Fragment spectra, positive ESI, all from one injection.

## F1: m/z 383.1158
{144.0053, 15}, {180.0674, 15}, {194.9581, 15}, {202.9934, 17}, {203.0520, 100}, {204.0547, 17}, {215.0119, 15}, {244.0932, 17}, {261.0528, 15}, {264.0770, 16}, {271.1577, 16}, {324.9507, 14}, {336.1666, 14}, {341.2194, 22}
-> Ion formula probably C12H24NaO12+. A better scan would help confirm this. Much of the strong signal is not assigned to this ion. Eluted at 49 s.

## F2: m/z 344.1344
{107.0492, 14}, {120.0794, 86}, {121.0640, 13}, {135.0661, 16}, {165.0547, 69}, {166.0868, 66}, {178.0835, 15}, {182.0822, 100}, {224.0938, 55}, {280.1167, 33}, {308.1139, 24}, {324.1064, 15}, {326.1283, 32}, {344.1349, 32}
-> Ion formula probably C15H22NO8+. A better scan would help confirm this. Eluted at 62 s.

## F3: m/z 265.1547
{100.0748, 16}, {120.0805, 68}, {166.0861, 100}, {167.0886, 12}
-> Tentatively 2-(5-aminopentanoylamino)-3-phenylpropanoic acid, NCCCCC(=O)NC(Cc1ccccc1)C(=O)O or a related isomer (C14H20N2O3, [M+H]+). Eluted at 68 s.
Structure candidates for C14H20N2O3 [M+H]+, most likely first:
2-(5-aminopentanoylamino)-3-phenylpropanoic acid, NCCCCC(=O)NC(Cc1ccccc1)C(=O)O (0.24)
2-(4-aminopentanoylamino)-3-phenylpropanoic acid, CC(N)CCC(=O)NC(Cc1ccccc1)C(=O)O (0.11)
2-[(4-amino-2-methylbutanoyl)amino]-3-phenylpropanoic acid, CC(CCN)C(=O)NC(Cc1ccccc1)C(=O)O (0.04)
other (0.61)
Peak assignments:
166.0861: C9H12NO2+
120.0805: C8H10N+
100.0748: C5H10NO+

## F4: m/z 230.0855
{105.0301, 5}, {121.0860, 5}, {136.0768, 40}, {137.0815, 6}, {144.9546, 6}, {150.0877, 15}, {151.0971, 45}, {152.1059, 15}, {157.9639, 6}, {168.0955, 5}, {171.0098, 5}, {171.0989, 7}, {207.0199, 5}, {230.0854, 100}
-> Formula: undetermined. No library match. Eluted at 105 s.

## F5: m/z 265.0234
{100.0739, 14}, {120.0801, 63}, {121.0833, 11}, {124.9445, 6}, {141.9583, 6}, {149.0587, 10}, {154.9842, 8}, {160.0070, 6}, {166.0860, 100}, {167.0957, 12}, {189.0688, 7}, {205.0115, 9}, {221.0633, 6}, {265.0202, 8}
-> Formula: undetermined. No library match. Eluted at 48 s.

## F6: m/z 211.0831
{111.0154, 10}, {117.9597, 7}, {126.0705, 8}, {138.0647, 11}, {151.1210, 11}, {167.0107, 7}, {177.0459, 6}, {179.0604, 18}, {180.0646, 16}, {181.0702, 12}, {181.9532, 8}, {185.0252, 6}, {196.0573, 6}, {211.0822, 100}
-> Ion formula probably C8H11N4O3+. The call may need more than this one scan. Eluted at 96 s.

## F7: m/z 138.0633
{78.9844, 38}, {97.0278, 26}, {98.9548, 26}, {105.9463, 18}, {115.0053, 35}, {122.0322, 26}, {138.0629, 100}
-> Ion formula probably C8H9O2+. What was isolated is the M+1 isotope of that ion. Eluted at 76 s.

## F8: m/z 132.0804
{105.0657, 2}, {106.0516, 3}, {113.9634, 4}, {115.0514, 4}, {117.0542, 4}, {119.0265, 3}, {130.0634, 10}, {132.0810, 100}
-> Ion formula probably C9H10N+. Eluted at 85 s.

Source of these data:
Organism: Homo sapiens
Mass spectrometer: maXis 4G
Preparation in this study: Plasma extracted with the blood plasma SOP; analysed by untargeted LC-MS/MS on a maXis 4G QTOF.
Clinical group: liver cirrhosis
Material: blood plasma
Data set: Nobel twin study blood plasma
Accession: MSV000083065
